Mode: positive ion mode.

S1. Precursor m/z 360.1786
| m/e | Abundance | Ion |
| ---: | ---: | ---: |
| 73.029 | 63 | C3H5O2+ |
| 85.028 | 64 | C4H5O2+ |
| 223.110 | 43 | C16H15O+ |
| 237.152 | 68 |  |
| 270.154 | 90 |  |
| 282.150 | 151 | C18H20NO2+ loss of C2H6O3 |
| 283.150 | 43 |  |
| 300.157 | 189 | C18H22NO3+ loss of C2H4O2 |
| 314.185 | 73 |  |
| 360.181 | 999 | C20H26NO5+ (precursor) |
-> Tentative composition C20H26NO5+. The call may need more than this one scan. (p = 0.50). Retention 105 s.

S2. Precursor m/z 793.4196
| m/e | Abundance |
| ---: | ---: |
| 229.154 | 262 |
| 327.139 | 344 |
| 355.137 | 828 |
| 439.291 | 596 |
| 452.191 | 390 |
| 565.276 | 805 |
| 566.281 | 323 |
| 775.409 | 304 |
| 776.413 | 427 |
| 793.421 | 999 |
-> Losses from the precursor: H2O to 775.409. No formula scored well. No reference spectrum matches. Retention 108 s.

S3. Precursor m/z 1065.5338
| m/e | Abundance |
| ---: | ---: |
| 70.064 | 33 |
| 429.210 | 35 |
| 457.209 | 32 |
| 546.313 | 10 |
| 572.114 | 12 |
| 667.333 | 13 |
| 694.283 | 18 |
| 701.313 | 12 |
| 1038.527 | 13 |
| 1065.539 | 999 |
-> Losses from the precursor: HCN to 1038.527. Small ions: 70.064 C4H8N+. No formula scored well. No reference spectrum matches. Retention 108 s.

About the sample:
Organism: Antarctic bacteria
Mass spectrometer: Agilent QTOF
Treatment: untreated control
Medium: SBD
Data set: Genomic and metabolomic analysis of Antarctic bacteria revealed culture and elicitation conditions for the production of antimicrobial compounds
